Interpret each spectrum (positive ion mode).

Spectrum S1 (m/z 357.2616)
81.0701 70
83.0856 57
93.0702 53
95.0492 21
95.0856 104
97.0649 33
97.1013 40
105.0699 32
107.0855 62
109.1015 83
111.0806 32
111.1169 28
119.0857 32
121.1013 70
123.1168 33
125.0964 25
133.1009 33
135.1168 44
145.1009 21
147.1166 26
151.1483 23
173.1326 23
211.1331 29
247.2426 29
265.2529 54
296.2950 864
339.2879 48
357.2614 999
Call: Ion formula probably C18H38NaO5+. It comes off at 10.3 min.

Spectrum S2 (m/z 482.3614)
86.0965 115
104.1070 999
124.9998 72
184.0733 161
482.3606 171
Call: Probably LPC O-16:0, C24H52NO6P, as [M+H]+. It comes off at 10.4 min.
Peaks:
  m/z 86.0965 C5H12N+
  m/z 104.1070 C5H14NO+
  m/z 124.9998 C2H6O4P+
  m/z 184.0733 C5H15NO4P+
  m/z 482.3606 C24H53NO6P+ (precursor)

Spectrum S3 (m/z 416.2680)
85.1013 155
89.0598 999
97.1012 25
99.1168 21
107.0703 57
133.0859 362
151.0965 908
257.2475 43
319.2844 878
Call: Likely 2-[2-(2-dodecoxyethoxy)ethoxy]ethyl hydrogen sulfate, CCCCCCCCCCCCOCCOCCOCCOS(=O)(=O)O or a close isomer (C18H38O7S, [M+NH4]+). It comes off at 10.4 min.
Structure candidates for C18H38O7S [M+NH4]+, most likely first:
  70% 2-[2-(2-dodecoxyethoxy)ethoxy]ethyl hydrogen sulfate, CCCCCCCCCCCCOCCOCCOCCOS(=O)(=O)O
  30% other
Peaks:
  m/z 85.1013 C6H13+
  m/z 89.0598 C4H9O2+
  m/z 107.0703 C4H11O3+
  m/z 133.0859 C6H13O3+
  m/z 151.0965 C6H15O4+
  m/z 257.2475 C16H33O2+
  m/z 319.2844 C18H39O4+

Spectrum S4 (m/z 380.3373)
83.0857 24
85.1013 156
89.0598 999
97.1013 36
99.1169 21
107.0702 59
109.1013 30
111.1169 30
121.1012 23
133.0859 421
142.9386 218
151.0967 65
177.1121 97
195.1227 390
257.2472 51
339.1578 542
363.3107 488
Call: Likely 3,6,9,12-Tetraoxatetracosan-1-ol, CCCCCCCCCCCCOCCOCCOCCOCCO or a close isomer (C20H42O5, [M+NH4]+). Class: Organooxygen compounds. It comes off at 10.5 min.
Structure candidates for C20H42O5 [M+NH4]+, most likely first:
  82% 3,6,9,12-Tetraoxatetracosan-1-ol, CCCCCCCCCCCCOCCOCCOCCOCCO
  18% other
Peaks:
  m/z 85.1013 C6H13+
  m/z 107.0702 C4H11O3+
  m/z 151.0967 C6H15O4+
  m/z 195.1227 C8H19O5+
  m/z 363.3107 C20H43O5+

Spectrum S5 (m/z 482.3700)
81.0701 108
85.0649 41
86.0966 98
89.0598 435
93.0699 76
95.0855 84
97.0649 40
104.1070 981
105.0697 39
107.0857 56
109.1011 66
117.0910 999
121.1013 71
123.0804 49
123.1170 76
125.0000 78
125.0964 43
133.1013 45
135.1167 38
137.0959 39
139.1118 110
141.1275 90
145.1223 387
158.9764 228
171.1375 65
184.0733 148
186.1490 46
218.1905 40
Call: Ion formula probably C24H52NO8+. This scan alone may not settle the call. It comes off at 10.5 min.
Peaks:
  m/z 81.0701 C6H9+
  m/z 85.0649 C5H9O+
  m/z 89.0598 C4H9O2+
  m/z 93.0699 C7H9+
  m/z 95.0855 C7H11+
  m/z 107.0857 C8H11+
  m/z 109.1011 C8H13+
  m/z 117.0910 C6H13O2+
  m/z 121.1013 C9H13+
  m/z 123.0804 C8H11O+
  m/z 123.1170 C9H15+
  m/z 125.0964 C8H13O+
  m/z 133.1013 C10H13+
  m/z 139.1118 C9H15O+
  m/z 141.1275 C9H17O+
  m/z 145.1223 C8H17O2+
  m/z 171.1375 C10H19O2+
  m/z 184.0733 C9H12O4+•
  m/z 186.1490 C10H20NO2+

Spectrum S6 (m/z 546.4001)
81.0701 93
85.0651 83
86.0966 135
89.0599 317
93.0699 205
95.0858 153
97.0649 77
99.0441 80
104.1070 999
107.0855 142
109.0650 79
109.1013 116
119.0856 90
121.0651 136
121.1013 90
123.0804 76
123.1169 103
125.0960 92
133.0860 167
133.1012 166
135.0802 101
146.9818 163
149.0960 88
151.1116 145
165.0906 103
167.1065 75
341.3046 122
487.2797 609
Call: Ion formula probably C29H56NO8+. This scan alone may not settle the call. It comes off at 10.8 min.
Peaks:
  m/z 81.0701 C6H9+
  m/z 85.0651 C5H9O+
  m/z 93.0699 C7H9+
  m/z 95.0858 C7H11+
  m/z 97.0649 C6H9O+
  m/z 99.0441 C5H7O2+
  m/z 107.0855 C8H11+
  m/z 109.0650 C7H9O+
  m/z 109.1013 C8H13+
  m/z 119.0856 C9H11+
  m/z 121.0651 C8H9O+
  m/z 121.1013 C9H13+
  m/z 123.0804 C8H11O+
  m/z 123.1169 C9H15+
  m/z 125.0960 C8H13O+
  m/z 133.1012 C10H13+
  m/z 135.0802 C9H11O+
  m/z 149.0960 C10H13O+
  m/z 151.1116 C10H15O+
  m/z 165.0906 C10H13O2+
  m/z 167.1065 C10H15O2+
  m/z 341.3046 C21H41O3+

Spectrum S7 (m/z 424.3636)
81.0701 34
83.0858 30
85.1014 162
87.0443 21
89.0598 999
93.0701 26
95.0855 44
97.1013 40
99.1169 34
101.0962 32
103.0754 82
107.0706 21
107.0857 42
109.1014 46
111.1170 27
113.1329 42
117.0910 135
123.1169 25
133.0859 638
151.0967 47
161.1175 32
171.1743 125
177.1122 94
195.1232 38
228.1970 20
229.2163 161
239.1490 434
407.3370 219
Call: Likely Laureth-5, CCCCCCCCCCCCOCCOCCOCCOCCOCCO or a close isomer (C22H46O6, [M+NH4]+). It comes off at 10.8 min.
Structure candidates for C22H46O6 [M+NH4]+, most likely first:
  79% Laureth-5, CCCCCCCCCCCCOCCOCCOCCOCCOCCO
  21% other
Peaks:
  m/z 85.1014 C6H13+
  m/z 95.0855 C7H11+
  m/z 103.0754 C5H11O2+
  m/z 107.0857 C8H11+
  m/z 109.1014 C8H13+
  m/z 113.1329 C8H17+
  m/z 117.0910 C6H13O2+
  m/z 151.0967 C6H15O4+
  m/z 171.1743 C11H23O+
  m/z 229.2163 C14H29O2+
  m/z 239.1490 C10H23O6+
  m/z 407.3370 C22H47O6+

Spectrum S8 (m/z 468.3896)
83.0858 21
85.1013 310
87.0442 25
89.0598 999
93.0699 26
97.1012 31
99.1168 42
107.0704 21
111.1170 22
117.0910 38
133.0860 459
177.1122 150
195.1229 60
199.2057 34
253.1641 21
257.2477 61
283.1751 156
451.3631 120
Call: Ion C24H54NO7+, likely [M+NH4]+ of C24H50O7; structure open. It comes off at 10.9 min.
Structure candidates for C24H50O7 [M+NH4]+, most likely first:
  38% Hexaethylene glycol monododecyl ether, CCCCCCCCCCCCOCCOCCOCCOCCOCCOCCO
  5% CCCCCCCCCCC(C)OCCOCCOCCOCCOCCOCCO (in silico)
  57% other
Peaks:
  m/z 85.1013 C6H13+
  m/z 99.1168 C7H15+
  m/z 195.1229 C8H19O5+
  m/z 257.2477 C16H33O2+
  m/z 283.1751 C12H27O7+
  m/z 451.3631 C24H51O7+

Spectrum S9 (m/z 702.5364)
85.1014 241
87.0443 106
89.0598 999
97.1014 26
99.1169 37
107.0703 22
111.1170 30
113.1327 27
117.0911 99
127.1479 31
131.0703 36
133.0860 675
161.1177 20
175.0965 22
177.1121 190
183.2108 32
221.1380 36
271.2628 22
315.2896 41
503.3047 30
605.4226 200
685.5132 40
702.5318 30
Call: [M+NH4]+ of C35H72O12; a weak lead is CCCCCCCCCCCCCOCCOCCOCCOCCOCCOCCOCCOCCOCCOCCOCCO or something close to it. It comes off at 10.9 min.
Structure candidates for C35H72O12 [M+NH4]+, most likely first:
  32% CCCCCCCCCCCCCOCCOCCOCCOCCOCCOCCOCCOCCOCCOCCOCCO
  4% CC(C)CCCCCCCCCCOCCOCCOCCOCCOCCOCCOCCOCCOCCOCCOCCO
  64% other
Peaks:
  m/z 85.1014 C6H13+
  m/z 87.0443 C4H7O2+
  m/z 89.0598 C4H9O2+
  m/z 117.0911 C6H13O2+
  m/z 133.0860 C6H13O3+
  m/z 177.1121 C8H17O4+
  m/z 315.2896 C19H39O3+
  m/z 702.5318 C35H76NO12+ (precursor)

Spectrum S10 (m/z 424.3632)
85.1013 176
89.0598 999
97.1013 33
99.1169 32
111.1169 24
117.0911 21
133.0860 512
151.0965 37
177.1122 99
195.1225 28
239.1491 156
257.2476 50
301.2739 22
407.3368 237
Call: Likely Laureth-5, CCCCCCCCCCCCOCCOCCOCCOCCOCCO or a close isomer (C22H46O6, [M+NH4]+). Class: Organooxygen compounds. It comes off at 10.9 min.
Structure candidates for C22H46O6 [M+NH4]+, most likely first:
  82% Laureth-5, CCCCCCCCCCCCOCCOCCOCCOCCOCCO
  18% other
Peaks:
  m/z 85.1013 C6H13+
  m/z 239.1491 C10H23O6+
  m/z 407.3368 C22H47O6+

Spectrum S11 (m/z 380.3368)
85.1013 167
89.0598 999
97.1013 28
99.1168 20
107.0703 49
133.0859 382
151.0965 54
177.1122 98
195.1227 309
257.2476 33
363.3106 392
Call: Likely 3,6,9,12-Tetraoxatetracosan-1-ol, CCCCCCCCCCCCOCCOCCOCCOCCO or a close isomer (C20H42O5, [M+NH4]+). It comes off at 11.0 min.
Structure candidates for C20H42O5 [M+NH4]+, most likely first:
  83% 3,6,9,12-Tetraoxatetracosan-1-ol, CCCCCCCCCCCCOCCOCCOCCOCCO
  6% 2-[2-[2-[2-(3-methylundecoxy)ethoxy]ethoxy]ethoxy]ethanol, CCCCCCCCC(C)CCOCCOCCOCCOCCO
  11% other
Peaks:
  m/z 85.1013 C6H13+
  m/z 107.0703 C4H11O3+
  m/z 151.0965 C6H15O4+
  m/z 195.1227 C8H19O5+
  m/z 363.3106 C20H43O5+

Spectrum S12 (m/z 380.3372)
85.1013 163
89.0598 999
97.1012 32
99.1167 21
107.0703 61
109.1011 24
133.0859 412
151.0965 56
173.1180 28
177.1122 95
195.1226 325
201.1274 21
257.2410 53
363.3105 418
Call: Likely 3,6,9,12-Tetraoxatetracosan-1-ol, CCCCCCCCCCCCOCCOCCOCCOCCO or a close isomer (C20H42O5, [M+NH4]+). Class: Organooxygen compounds. It comes off at 11.1 min.
Structure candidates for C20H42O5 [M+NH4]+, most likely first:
  83% 3,6,9,12-Tetraoxatetracosan-1-ol, CCCCCCCCCCCCOCCOCCOCCOCCO
  6% 2-[2-[2-[2-(3-methylundecoxy)ethoxy]ethoxy]ethoxy]ethanol, CCCCCCCCC(C)CCOCCOCCOCCOCCO
  11% other
Peaks:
  m/z 85.1013 C6H13+
  m/z 107.0703 C4H11O3+
  m/z 151.0965 C6H15O4+
  m/z 195.1226 C8H19O5+
  m/z 363.3105 C20H43O5+

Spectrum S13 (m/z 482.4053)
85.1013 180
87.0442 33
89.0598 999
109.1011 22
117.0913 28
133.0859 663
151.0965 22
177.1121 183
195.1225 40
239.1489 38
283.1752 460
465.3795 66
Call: Ion C25H56NO7+, likely [M+NH4]+ of C25H52O7; structure open. It comes off at 11.1 min.
Structure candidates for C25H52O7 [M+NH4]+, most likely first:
  27% CCCCCCCCCCCCCOCCOCCOCCOCCOCCOCCO
  8% CCCCCCCCCCCC(C)OCCOCCOCCOCCOCCOCCO (in silico)
  65% other
Peaks:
  m/z 85.1013 C6H13+
  m/z 283.1752 C12H27O7+
  m/z 465.3795 C25H53O7+

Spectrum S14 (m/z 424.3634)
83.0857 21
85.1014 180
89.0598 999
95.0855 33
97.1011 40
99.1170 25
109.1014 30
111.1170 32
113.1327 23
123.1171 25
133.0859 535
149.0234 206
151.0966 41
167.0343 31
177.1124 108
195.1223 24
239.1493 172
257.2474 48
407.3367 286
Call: Likely Laureth-5, CCCCCCCCCCCCOCCOCCOCCOCCOCCO or a close isomer (C22H46O6, [M+NH4]+). It comes off at 11.1 min.
Structure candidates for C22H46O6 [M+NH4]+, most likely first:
  81% Laureth-5, CCCCCCCCCCCCOCCOCCOCCOCCOCCO
  19% other
Peaks:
  m/z 85.1014 C6H13+
  m/z 97.1011 C7H13+
  m/z 151.0966 C6H15O4+
  m/z 239.1493 C10H23O6+
  m/z 407.3367 C22H47O6+

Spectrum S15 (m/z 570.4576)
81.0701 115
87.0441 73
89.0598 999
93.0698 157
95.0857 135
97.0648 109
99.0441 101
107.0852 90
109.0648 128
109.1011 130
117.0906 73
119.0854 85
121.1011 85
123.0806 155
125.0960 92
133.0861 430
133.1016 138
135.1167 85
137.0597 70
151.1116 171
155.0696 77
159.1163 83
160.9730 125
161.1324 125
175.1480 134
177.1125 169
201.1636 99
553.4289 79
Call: Ion C29H64NO9+, likely [M+NH4]+ of C29H60O9; structure open. Class: Organooxygen compounds. This scan alone may not settle the call. It comes off at 11.1 min.
Structure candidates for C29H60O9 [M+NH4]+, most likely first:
  19% CCCCCCCCCCCCCOCCOCCOCCOCCOCCOCCOCCOCCO
  3% CCCCCCCCCCCCOCCOCCOCCOCCOCCOCCOCCOCCOC
  3% CC(C)CCCCCCCCCCOCCOCCOCCOCCOCCOCCOCCOCCO
  75% other
Peaks:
  m/z 81.0701 C6H9+
  m/z 87.0441 C4H7O2+
  m/z 89.0598 C4H9O2+
  m/z 93.0698 C7H9+
  m/z 95.0857 C7H11+
  m/z 97.0648 C6H9O+
  m/z 99.0441 C5H7O2+
  m/z 107.0852 C8H11+
  m/z 109.0648 C7H9O+
  m/z 109.1011 C8H13+
  m/z 117.0906 C6H13O2+
  m/z 119.0854 C9H11+
  m/z 121.1011 C9H13+
  m/z 123.0806 C8H11O+
  m/z 125.0960 C8H13O+
  m/z 133.0861 C6H13O3+
  m/z 133.1016 C10H13+
  m/z 135.1167 C10H15+
  m/z 137.0597 C8H9O2+
  m/z 151.1116 C10H15O+
  m/z 155.0696 C8H11O3+
  m/z 159.1163 C12H15+
  m/z 161.1324 C12H17+
  m/z 175.1480 C13H19+
  m/z 177.1125 C8H17O4+
  m/z 201.1636 C15H21+
  m/z 553.4289 C29H61O9+

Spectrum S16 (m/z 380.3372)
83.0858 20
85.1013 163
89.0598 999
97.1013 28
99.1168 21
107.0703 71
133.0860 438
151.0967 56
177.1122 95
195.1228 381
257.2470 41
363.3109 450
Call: Likely 3,6,9,12-Tetraoxatetracosan-1-ol, CCCCCCCCCCCCOCCOCCOCCOCCO or a close isomer (C20H42O5, [M+NH4]+). It comes off at 11.2 min.
Structure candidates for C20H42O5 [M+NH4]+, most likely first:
  83% 3,6,9,12-Tetraoxatetracosan-1-ol, CCCCCCCCCCCCOCCOCCOCCOCCO
  6% 2-[2-[2-[2-(3-methylundecoxy)ethoxy]ethoxy]ethoxy]ethanol, CCCCCCCCC(C)CCOCCOCCOCCOCCO
  11% other
Peaks:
  m/z 85.1013 C6H13+
  m/z 107.0703 C4H11O3+
  m/z 151.0967 C6H15O4+
  m/z 195.1228 C8H19O5+
  m/z 363.3109 C20H43O5+

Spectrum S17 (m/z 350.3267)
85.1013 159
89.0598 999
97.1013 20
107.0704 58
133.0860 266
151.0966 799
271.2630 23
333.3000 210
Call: [M+NH4]+ of C19H40O4; a weak lead is 2-[2-(2-tridecoxyethoxy)ethoxy]ethanol, CCCCCCCCCCCCCOCCOCCOCCO or something close to it. It comes off at 11.2 min.
Structure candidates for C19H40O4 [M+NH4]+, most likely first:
  57% 2-[2-(2-tridecoxyethoxy)ethoxy]ethanol, CCCCCCCCCCCCCOCCOCCOCCO
  43% other
Peaks:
  m/z 85.1013 C6H13+
  m/z 107.0704 C4H11O3+
  m/z 151.0966 C6H15O4+
  m/z 333.3000 C19H41O4+

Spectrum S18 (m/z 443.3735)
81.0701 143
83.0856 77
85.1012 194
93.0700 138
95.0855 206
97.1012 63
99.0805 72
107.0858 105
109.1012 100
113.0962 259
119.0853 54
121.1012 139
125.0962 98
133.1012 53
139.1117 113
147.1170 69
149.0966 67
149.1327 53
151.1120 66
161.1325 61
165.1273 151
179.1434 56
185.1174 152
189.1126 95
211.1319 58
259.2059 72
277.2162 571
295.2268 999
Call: Candidate ion formulas, none certain: C26H51O5+ (75% of fragment height). By mass alone: 165.1273 C11H17O+, 161.1325 C12H17+, 151.1120 C10H15O+, 149.1327 C11H17+, 149.0966 C10H13O+, 147.1170 C11H15+, 139.1117 C9H15O+, 133.1012 C10H13+, 125.0962 C8H13O+, 121.1012 C9H13+, 119.0853 C9H11+, 113.0962 C7H13O+, 109.1012 C8H13+, 107.0858 C8H11+, 99.0805 C6H11O+, 97.1012 C7H13+, 95.0855 C7H11+, 93.0700 C7H9+, 85.1012 C6H13+, 83.0856 C6H11+, 81.0701 C6H9+. It comes off at 11.2 min.

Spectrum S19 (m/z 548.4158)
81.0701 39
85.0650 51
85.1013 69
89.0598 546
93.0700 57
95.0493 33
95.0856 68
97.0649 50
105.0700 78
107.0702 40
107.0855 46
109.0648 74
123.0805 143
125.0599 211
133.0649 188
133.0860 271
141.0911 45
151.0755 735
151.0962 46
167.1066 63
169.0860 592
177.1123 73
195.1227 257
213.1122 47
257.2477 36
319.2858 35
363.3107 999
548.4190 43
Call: Ion formula probably C27H59NNaO8+. This ion alone may not settle the call. It comes off at 11.3 min.
Peaks:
  m/z 85.0650 C5H9O+
  m/z 85.1013 C6H13+
  m/z 93.0700 C7H9+
  m/z 95.0856 C7H11+
  m/z 97.0649 C6H9O+
  m/z 105.0700 C8H9+
  m/z 107.0702 C4H11O3+
  m/z 107.0855 C8H11+
  m/z 109.0648 C7H9O+
  m/z 123.0805 C8H11O+
  m/z 125.0599 C7H9O2+
  m/z 133.0649 C9H9O+
  m/z 141.0911 C8H13O2+
  m/z 151.0755 C9H11O2+
  m/z 151.0962 C6H15O4+
  m/z 167.1066 C10H15O2+
  m/z 169.0860 C9H13O3+
  m/z 195.1227 C8H19O5+
  m/z 213.1122 C11H17O4+
  m/z 363.3107 C20H43O5+
  m/z 548.4190 C27H59NNaO8+ (precursor)

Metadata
MS platform: Q Exactive
Study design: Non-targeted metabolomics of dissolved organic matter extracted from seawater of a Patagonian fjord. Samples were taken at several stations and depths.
Run type: blank
Project: DOM - Patagonia Fjord
Repository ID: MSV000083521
